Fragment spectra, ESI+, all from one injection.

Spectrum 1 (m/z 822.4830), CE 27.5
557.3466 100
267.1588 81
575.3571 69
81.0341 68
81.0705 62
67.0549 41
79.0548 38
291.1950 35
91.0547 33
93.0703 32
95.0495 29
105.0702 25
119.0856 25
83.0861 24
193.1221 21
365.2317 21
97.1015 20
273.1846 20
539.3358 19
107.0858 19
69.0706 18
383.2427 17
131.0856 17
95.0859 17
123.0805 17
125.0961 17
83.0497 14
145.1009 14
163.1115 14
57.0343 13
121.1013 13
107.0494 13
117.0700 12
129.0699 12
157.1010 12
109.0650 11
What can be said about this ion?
Fragments with one fitting formula: 163.1115 C11H15O+, 157.1010 C12H13+, 145.1009 C11H13+, 131.0856 C10H11+, 129.0699 C10H9+, 125.0961 C8H13O+, 123.0805 C8H11O+, 121.1013 C9H13+, 119.0856 C9H11+, 117.0700 C9H9+, 109.0650 C7H9O+, 107.0858 C8H11+, 107.0494 C7H7O+, 105.0702 C8H9+, 97.1015 C7H13+, 95.0859 C7H11+, 95.0495 C6H7O+, 93.0703 C7H9+, 91.0547 C7H7+, 83.0861 C6H11+, 83.0497 C5H7O+, 81.0705 C6H9+, 81.0341 C5H5O+, 79.0548 C6H7+. Often a marker: 91.0547 (benzyl or tropylium); isomers are possible.

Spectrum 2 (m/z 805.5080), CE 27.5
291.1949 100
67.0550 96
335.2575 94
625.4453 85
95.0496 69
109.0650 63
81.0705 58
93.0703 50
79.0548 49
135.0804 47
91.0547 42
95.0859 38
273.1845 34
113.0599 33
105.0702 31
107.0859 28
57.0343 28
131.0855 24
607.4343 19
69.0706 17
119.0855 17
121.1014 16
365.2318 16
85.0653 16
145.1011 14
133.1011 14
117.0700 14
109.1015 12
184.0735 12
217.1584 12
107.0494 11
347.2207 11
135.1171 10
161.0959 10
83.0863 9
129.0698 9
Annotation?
Ion formula probably C45H73O12+.
Annotated peaks: m/z 57.0343 C3H5O+ | m/z 67.0550 C5H7+ | m/z 69.0706 C5H9+ | m/z 79.0548 C6H7+ | m/z 81.0705 C6H9+ | m/z 83.0863 C6H11+ | m/z 85.0653 C5H9O+ | m/z 91.0547 C7H7+ | m/z 93.0703 C7H9+ | m/z 95.0496 C6H7O+ | m/z 95.0859 C7H11+ | m/z 105.0702 C8H9+ | m/z 107.0494 C7H7O+ | m/z 107.0859 C8H11+ | m/z 109.0650 C7H9O+ | m/z 109.1015 C8H13+ | m/z 113.0599 C6H9O2+ | m/z 117.0700 C9H9+ | m/z 119.0855 C9H11+ | m/z 121.1014 C9H13+ | m/z 129.0698 C10H9+ | m/z 131.0855 C10H11+ | m/z 133.1011 C10H13+ | m/z 135.0804 C9H11O+ | m/z 135.1171 C10H15+ | m/z 145.1011 C11H13+ | m/z 161.0959 C11H13O+ | m/z 184.0735 C9H12O4+• | m/z 217.1584 C15H21O+ | m/z 273.1845 C18H25O2+ | m/z 291.1949 C18H27O3+ | m/z 335.2575 C21H35O3+ | m/z 347.2207 C21H31O4+ | m/z 365.2318 C21H33O5+ | m/z 607.4343 C39H59O5+ | m/z 625.4453 C39H61O6+

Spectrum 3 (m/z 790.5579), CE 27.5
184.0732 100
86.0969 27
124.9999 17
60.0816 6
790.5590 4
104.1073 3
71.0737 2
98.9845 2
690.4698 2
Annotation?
Tentatively the lipid PC 34:2;O2 (C42H80NO10P, [M+H]+).
Annotated peaks: m/z 60.0816 C3H10N+ | m/z 86.0969 C5H12N+ | m/z 124.9999 C2H6O4P+ | m/z 184.0732 C5H15NO4P+ | m/z 790.5590 C42H81NO10P+ (precursor)

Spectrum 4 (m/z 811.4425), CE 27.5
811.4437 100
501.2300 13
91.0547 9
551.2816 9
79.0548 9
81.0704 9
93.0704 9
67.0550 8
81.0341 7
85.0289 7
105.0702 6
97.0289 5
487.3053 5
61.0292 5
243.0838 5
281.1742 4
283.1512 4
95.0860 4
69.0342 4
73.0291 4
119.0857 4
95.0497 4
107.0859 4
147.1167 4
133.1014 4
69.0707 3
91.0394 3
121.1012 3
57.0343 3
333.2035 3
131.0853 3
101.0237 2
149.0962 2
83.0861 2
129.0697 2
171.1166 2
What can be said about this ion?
Ion formula probably C40H68NaO15+.
Annotated peaks: m/z 57.0343 C3H5O+ | m/z 61.0292 C2H5O2+ | m/z 67.0550 C5H7+ | m/z 69.0342 C4H5O+ | m/z 69.0707 C5H9+ | m/z 73.0291 C3H5O2+ | m/z 79.0548 C6H7+ | m/z 81.0341 C5H5O+ | m/z 81.0704 C6H9+ | m/z 83.0861 C6H11+ | m/z 85.0289 C4H5O2+ | m/z 91.0394 C3H7O3+ | m/z 91.0547 C7H7+ | m/z 93.0704 C7H9+ | m/z 95.0497 C6H7O+ | m/z 95.0860 C7H11+ | m/z 97.0289 C5H5O2+ | m/z 101.0237 C4H5O3+ | m/z 105.0702 C8H9+ | m/z 107.0859 C8H11+ | m/z 119.0857 C9H11+ | m/z 121.1012 C9H13+ | m/z 129.0697 C10H9+ | m/z 131.0853 C10H11+ | m/z 133.1014 C10H13+ | m/z 147.1167 C11H15+ | m/z 149.0962 C10H13O+ | m/z 171.1166 C13H15+ | m/z 243.0838 C9H16NaO6+ | m/z 281.1742 C16H25O4+ | m/z 283.1512 C13H24NaO5+ | m/z 333.2035 C18H30NaO4+ | m/z 487.3053 C29H43O6+ | m/z 501.2300 C22H38NaO11+ | m/z 551.2816 C27H44NaO10+ | m/z 811.4437 C40H68NaO15+ (precursor)

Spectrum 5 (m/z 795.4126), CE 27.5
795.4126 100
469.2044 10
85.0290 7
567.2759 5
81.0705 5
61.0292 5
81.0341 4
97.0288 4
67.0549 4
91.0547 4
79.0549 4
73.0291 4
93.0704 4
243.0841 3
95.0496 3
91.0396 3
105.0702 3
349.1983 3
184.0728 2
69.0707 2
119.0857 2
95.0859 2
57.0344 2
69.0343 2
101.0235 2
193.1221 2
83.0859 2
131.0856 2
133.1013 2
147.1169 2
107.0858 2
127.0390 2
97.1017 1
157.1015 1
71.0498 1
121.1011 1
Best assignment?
Fragments with one fitting formula: 157.1015 C12H13+, 147.1169 C11H15+, 133.1013 C10H13+, 131.0856 C10H11+, 127.0390 C6H7O3+, 121.1011 C9H13+, 119.0857 C9H11+, 107.0858 C8H11+, 105.0702 C8H9+, 101.0235 C4H5O3+, 97.1017 C7H13+, 97.0288 C5H5O2+, 95.0859 C7H11+, 95.0496 C6H7O+, 93.0704 C7H9+, 91.0547 C7H7+, 91.0396 C3H7O3+, 85.0290 C4H5O2+, 83.0859 C6H11+, 81.0705 C6H9+, 81.0341 C5H5O+. Often a marker: 91.0547 (benzyl or tropylium); isomers are possible.

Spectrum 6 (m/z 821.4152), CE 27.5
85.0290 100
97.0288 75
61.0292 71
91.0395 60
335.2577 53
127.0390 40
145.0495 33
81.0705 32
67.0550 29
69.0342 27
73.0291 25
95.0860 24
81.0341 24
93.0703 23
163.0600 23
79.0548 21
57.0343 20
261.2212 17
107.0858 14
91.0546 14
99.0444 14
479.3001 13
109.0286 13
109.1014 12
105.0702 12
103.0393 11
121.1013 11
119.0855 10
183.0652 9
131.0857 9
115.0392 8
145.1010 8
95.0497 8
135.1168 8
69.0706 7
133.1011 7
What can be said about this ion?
Ion formula probably C39H65O18+.
Annotated peaks: m/z 57.0343 C3H5O+ | m/z 61.0292 C2H5O2+ | m/z 67.0550 C5H7+ | m/z 69.0342 C4H5O+ | m/z 69.0706 C5H9+ | m/z 73.0291 C3H5O2+ | m/z 79.0548 C6H7+ | m/z 81.0341 C5H5O+ | m/z 81.0705 C6H9+ | m/z 85.0290 C4H5O2+ | m/z 91.0395 C3H7O3+ | m/z 91.0546 C7H7+ | m/z 93.0703 C7H9+ | m/z 95.0497 C6H7O+ | m/z 95.0860 C7H11+ | m/z 97.0288 C5H5O2+ | m/z 99.0444 C5H7O2+ | m/z 103.0393 C4H7O3+ | m/z 105.0702 C8H9+ | m/z 107.0858 C8H11+ | m/z 109.0286 C6H5O2+ | m/z 109.1014 C8H13+ | m/z 115.0392 C5H7O3+ | m/z 119.0855 C9H11+ | m/z 121.1013 C9H13+ | m/z 127.0390 C6H7O3+ | m/z 131.0857 C10H11+ | m/z 133.1011 C10H13+ | m/z 135.1168 C10H15+ | m/z 145.0495 C6H9O4+ | m/z 145.1010 C11H13+ | m/z 163.0600 C6H11O5+ | m/z 183.0652 C9H11O4+ | m/z 261.2212 C18H29O+ | m/z 335.2577 C21H35O3+ | m/z 479.3001 C27H43O7+

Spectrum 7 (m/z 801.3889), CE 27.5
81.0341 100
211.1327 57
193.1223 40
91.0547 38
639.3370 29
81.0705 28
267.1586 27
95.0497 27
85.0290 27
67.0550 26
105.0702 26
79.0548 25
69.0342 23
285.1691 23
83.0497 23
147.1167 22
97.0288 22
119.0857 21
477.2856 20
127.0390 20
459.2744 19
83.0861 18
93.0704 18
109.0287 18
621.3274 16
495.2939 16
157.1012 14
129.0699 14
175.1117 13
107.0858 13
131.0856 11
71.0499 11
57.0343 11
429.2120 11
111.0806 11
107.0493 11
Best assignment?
Ion formula probably C39H61O17+.
Annotated peaks: m/z 57.0343 C3H5O+ | m/z 67.0550 C5H7+ | m/z 69.0342 C4H5O+ | m/z 71.0499 C4H7O+ | m/z 79.0548 C6H7+ | m/z 81.0341 C5H5O+ | m/z 81.0705 C6H9+ | m/z 83.0497 C5H7O+ | m/z 83.0861 C6H11+ | m/z 85.0290 C4H5O2+ | m/z 91.0547 C7H7+ | m/z 93.0704 C7H9+ | m/z 95.0497 C6H7O+ | m/z 97.0288 C5H5O2+ | m/z 105.0702 C8H9+ | m/z 107.0493 C7H7O+ | m/z 107.0858 C8H11+ | m/z 109.0287 C6H5O2+ | m/z 111.0806 C7H11O+ | m/z 119.0857 C9H11+ | m/z 127.0390 C6H7O3+ | m/z 129.0699 C10H9+ | m/z 131.0856 C10H11+ | m/z 147.1167 C11H15+ | m/z 157.1012 C12H13+ | m/z 175.1117 C12H15O+ | m/z 193.1223 C12H17O2+ | m/z 211.1327 C12H19O3+ | m/z 267.1586 C15H23O4+ | m/z 285.1691 C15H25O5+ | m/z 429.2120 C21H33O9+ | m/z 459.2744 C27H39O6+ | m/z 477.2856 C27H41O7+ | m/z 495.2939 C27H43O8+ | m/z 621.3274 C33H49O11+ | m/z 639.3370 C33H51O12+

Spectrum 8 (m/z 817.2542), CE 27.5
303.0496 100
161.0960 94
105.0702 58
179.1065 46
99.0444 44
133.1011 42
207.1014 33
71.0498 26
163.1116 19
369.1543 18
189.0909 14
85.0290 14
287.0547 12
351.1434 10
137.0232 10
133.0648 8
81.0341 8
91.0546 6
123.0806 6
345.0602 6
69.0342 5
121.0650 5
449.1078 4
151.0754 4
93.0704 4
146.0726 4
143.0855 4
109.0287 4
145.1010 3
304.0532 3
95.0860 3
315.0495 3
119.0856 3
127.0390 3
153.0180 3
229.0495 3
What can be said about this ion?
Fragments with one fitting formula: 163.1116 C11H15O+, 133.1011 C10H13+, 123.0806 C8H11O+, 105.0702 C8H9+, 99.0444 C5H7O2+, 91.0546 C7H7+, 85.0290 C4H5O2+.

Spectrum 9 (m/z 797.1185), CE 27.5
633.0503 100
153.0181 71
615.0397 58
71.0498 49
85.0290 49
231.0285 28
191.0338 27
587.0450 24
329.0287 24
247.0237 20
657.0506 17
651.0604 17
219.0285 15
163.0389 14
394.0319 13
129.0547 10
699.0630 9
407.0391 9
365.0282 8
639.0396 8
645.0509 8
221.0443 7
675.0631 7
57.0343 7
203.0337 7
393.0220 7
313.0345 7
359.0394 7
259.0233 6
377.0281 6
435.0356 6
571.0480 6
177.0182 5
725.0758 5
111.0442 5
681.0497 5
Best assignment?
Ion formula probably C36H29O21+.
Annotated peaks: m/z 57.0343 C3H5O+ | m/z 71.0498 C4H7O+ | m/z 85.0290 C4H5O2+ | m/z 111.0442 C6H7O2+ | m/z 129.0547 C6H9O3+ | m/z 153.0181 C7H5O4+ | m/z 163.0389 C9H7O3+ | m/z 177.0182 C9H5O4+ | m/z 191.0338 C10H7O4+ | m/z 203.0337 C11H7O4+ | m/z 219.0285 C11H7O5+ | m/z 221.0443 C11H9O5+ | m/z 231.0285 C12H7O5+ | m/z 247.0237 C12H7O6+ | m/z 259.0233 C13H7O6+ | m/z 313.0345 C16H9O7+ | m/z 329.0287 C16H9O8+ | m/z 359.0394 C17H11O9+ | m/z 407.0391 C21H11O9+ | m/z 587.0450 C29H15O14+ | m/z 633.0503 C30H17O16+ | m/z 645.0509 C31H17O16+ | m/z 651.0604 C30H19O17+ | m/z 675.0631 C32H19O17+ | m/z 699.0630 C34H19O17+ (loss of C2H10O4) | m/z 725.0758 C36H21O17+ (loss of H8O4)

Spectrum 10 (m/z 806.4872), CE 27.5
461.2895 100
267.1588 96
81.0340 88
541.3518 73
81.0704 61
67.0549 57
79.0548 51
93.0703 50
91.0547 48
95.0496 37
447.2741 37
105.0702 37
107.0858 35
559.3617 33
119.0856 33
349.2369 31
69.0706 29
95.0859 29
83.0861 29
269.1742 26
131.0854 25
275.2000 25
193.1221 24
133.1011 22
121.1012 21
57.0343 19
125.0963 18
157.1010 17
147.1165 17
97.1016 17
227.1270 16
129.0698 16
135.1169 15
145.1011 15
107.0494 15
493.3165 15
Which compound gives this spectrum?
Fragments with one fitting formula: 157.1010 C12H13+, 147.1165 C11H15+, 145.1011 C11H13+, 135.1169 C10H15+, 133.1011 C10H13+, 131.0854 C10H11+, 129.0698 C10H9+, 125.0963 C8H13O+, 121.1012 C9H13+, 119.0856 C9H11+, 107.0858 C8H11+, 107.0494 C7H7O+, 105.0702 C8H9+, 97.1016 C7H13+, 95.0859 C7H11+, 95.0496 C6H7O+, 93.0703 C7H9+, 91.0547 C7H7+, 83.0861 C6H11+, 81.0704 C6H9+, 81.0340 C5H5O+, 79.0548 C6H7+. Often a marker: 91.0547 (benzyl or tropylium); isomers are possible.

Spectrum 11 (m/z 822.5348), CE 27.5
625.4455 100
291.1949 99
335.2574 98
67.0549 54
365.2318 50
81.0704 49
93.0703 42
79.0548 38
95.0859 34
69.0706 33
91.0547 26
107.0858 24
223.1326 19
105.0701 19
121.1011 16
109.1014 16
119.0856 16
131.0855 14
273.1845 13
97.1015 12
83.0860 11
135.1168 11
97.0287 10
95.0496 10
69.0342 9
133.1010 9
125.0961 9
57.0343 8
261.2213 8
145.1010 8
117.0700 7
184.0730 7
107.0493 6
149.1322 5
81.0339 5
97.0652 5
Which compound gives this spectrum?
Likely formula C45H72O12 ([M+NH4]+, ion C45H76NO12+).
Annotated peaks: m/z 57.0343 C3H5O+ | m/z 67.0549 C5H7+ | m/z 69.0342 C4H5O+ | m/z 69.0706 C5H9+ | m/z 79.0548 C6H7+ | m/z 81.0339 C5H5O+ | m/z 81.0704 C6H9+ | m/z 83.0860 C6H11+ | m/z 91.0547 C7H7+ | m/z 93.0703 C7H9+ | m/z 95.0496 C6H7O+ | m/z 95.0859 C7H11+ | m/z 97.0287 C5H5O2+ | m/z 97.0652 C6H9O+ | m/z 97.1015 C7H13+ | m/z 105.0701 C8H9+ | m/z 107.0493 C7H7O+ | m/z 107.0858 C8H11+ | m/z 109.1014 C8H13+ | m/z 117.0700 C9H9+ | m/z 119.0856 C9H11+ | m/z 121.1011 C9H13+ | m/z 125.0961 C8H13O+ | m/z 131.0855 C10H11+ | m/z 133.1010 C10H13+ | m/z 135.1168 C10H15+ | m/z 145.1010 C11H13+ | m/z 149.1322 C11H17+ | m/z 223.1326 C13H19O3+ | m/z 261.2213 C18H29O+ | m/z 273.1845 C18H25O2+ | m/z 291.1949 C18H27O3+ | m/z 335.2574 C21H35O3+ | m/z 365.2318 C21H33O5+ | m/z 625.4455 C39H61O6+

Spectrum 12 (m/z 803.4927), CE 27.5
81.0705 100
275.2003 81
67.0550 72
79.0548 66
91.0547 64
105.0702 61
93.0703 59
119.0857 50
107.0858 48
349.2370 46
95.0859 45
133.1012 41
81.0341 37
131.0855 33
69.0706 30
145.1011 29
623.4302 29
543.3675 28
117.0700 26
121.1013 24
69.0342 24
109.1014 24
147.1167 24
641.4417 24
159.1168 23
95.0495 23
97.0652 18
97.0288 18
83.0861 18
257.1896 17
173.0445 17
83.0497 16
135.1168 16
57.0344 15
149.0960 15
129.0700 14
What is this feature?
Losses from the precursor: C6H10O5 to 641.4417, C6H12O6 to 623.4302. Fragments with one fitting formula: 173.0445 C7H9O5+, 159.1168 C12H15+, 149.0960 C10H13O+, 147.1167 C11H15+, 145.1011 C11H13+, 135.1168 C10H15+, 133.1012 C10H13+, 131.0855 C10H11+, 129.0700 C10H9+, 121.1013 C9H13+, 119.0857 C9H11+, 117.0700 C9H9+, 109.1014 C8H13+, 107.0858 C8H11+, 105.0702 C8H9+, 97.0652 C6H9O+, 97.0288 C5H5O2+, 95.0859 C7H11+, 95.0495 C6H7O+, 93.0703 C7H9+, 91.0547 C7H7+, 83.0861 C6H11+, 83.0497 C5H7O+, 81.0705 C6H9+, 81.0341 C5H5O+, 79.0548 C6H7+. Often a marker: 91.0547 (benzyl or tropylium); isomers are possible.

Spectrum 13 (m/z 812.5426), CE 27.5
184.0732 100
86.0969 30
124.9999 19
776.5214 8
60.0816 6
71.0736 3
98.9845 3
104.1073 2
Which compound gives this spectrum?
Likely formula C44H78NO10P ([M+H]+, ion C44H79NO10P+). Likely class: Glycerophospholipids.
Annotated peaks: m/z 60.0816 C3H10N+ | m/z 86.0969 C5H12N+ | m/z 124.9999 C2H6O4P+ | m/z 184.0732 C5H15NO4P+ | m/z 776.5214 C44H75NO8P+ (loss of 2 H2O)

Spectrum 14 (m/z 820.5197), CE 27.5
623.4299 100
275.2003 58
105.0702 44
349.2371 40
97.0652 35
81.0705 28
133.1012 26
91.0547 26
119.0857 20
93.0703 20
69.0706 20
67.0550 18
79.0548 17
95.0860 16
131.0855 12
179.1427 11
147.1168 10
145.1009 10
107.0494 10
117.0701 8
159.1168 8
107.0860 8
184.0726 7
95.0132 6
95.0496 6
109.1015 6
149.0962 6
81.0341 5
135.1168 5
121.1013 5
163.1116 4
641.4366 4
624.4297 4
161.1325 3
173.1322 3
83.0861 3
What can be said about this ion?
Likely formula C45H70O12 ([M+NH4]+, ion C45H74NO12+).
Candidates for C45H70O12 [M+NH4]+, with the chance of each: arabidopside B, CCC=CCC1C(=O)C=CC1CCCCCCCC(=O)OCC(COC1OC(CO)C(O)C(O)C1O)OC(=O)CCCCCCCC1C=CC(=O)C1CC=CCC, p=0.49 | other, p=0.51
Annotated peaks: m/z 67.0550 C5H7+ | m/z 69.0706 C5H9+ | m/z 79.0548 C6H7+ | m/z 81.0341 C5H5O+ | m/z 81.0705 C6H9+ | m/z 91.0547 C7H7+ | m/z 93.0703 C7H9+ | m/z 95.0132 C5H3O2+ | m/z 95.0496 C6H7O+ | m/z 95.0860 C7H11+ | m/z 97.0652 C6H9O+ | m/z 105.0702 C8H9+ | m/z 107.0494 C7H7O+ | m/z 107.0860 C8H11+ | m/z 109.1015 C8H13+ | m/z 117.0701 C9H9+ | m/z 119.0857 C9H11+ | m/z 121.1013 C9H13+ | m/z 131.0855 C10H11+ | m/z 133.1012 C10H13+ | m/z 135.1168 C10H15+ | m/z 145.1009 C11H13+ | m/z 147.1168 C11H15+ | m/z 149.0962 C10H13O+ | m/z 159.1168 C12H15+ | m/z 163.1116 C11H15O+ | m/z 179.1427 C12H19O+ | m/z 275.2003 C18H27O2+ | m/z 349.2371 C21H33O4+ | m/z 623.4299 C39H59O6+

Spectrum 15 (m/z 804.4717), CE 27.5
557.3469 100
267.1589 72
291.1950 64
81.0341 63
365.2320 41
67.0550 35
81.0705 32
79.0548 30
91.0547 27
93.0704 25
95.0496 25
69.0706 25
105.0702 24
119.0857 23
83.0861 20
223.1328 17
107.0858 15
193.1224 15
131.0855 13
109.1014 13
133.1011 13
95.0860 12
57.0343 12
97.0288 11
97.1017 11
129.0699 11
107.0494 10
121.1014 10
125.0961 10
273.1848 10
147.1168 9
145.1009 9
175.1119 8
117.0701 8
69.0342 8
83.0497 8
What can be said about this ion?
Fragments with one fitting formula: 147.1168 C11H15+, 145.1009 C11H13+, 133.1011 C10H13+, 131.0855 C10H11+, 129.0699 C10H9+, 125.0961 C8H13O+, 121.1014 C9H13+, 119.0857 C9H11+, 117.0701 C9H9+, 109.1014 C8H13+, 107.0858 C8H11+, 107.0494 C7H7O+, 105.0702 C8H9+, 97.1017 C7H13+, 97.0288 C5H5O2+, 95.0860 C7H11+, 95.0496 C6H7O+, 93.0704 C7H9+, 91.0547 C7H7+, 83.0861 C6H11+, 83.0497 C5H7O+, 81.0705 C6H9+, 81.0341 C5H5O+. Often a marker: 91.0547 (benzyl or tropylium); isomers are possible.

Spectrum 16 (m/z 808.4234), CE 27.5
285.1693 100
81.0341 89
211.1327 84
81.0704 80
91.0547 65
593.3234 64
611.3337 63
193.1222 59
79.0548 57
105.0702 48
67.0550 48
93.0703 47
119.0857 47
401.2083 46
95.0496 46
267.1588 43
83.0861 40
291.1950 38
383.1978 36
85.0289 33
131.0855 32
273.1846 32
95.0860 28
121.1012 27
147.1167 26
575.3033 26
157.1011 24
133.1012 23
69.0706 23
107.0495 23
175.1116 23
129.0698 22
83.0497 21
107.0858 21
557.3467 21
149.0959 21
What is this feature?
Fragments with one fitting formula: 157.1011 C12H13+, 149.0959 C10H13O+, 147.1167 C11H15+, 133.1012 C10H13+, 131.0855 C10H11+, 129.0698 C10H9+, 121.1012 C9H13+, 119.0857 C9H11+, 107.0858 C8H11+, 107.0495 C7H7O+, 105.0702 C8H9+, 95.0860 C7H11+, 95.0496 C6H7O+, 93.0703 C7H9+, 91.0547 C7H7+, 85.0289 C4H5O2+, 83.0861 C6H11+, 83.0497 C5H7O+, 81.0704 C6H9+, 81.0341 C5H5O+, 79.0548 C6H7+. Often a marker: 91.0547 (benzyl or tropylium); isomers are possible.
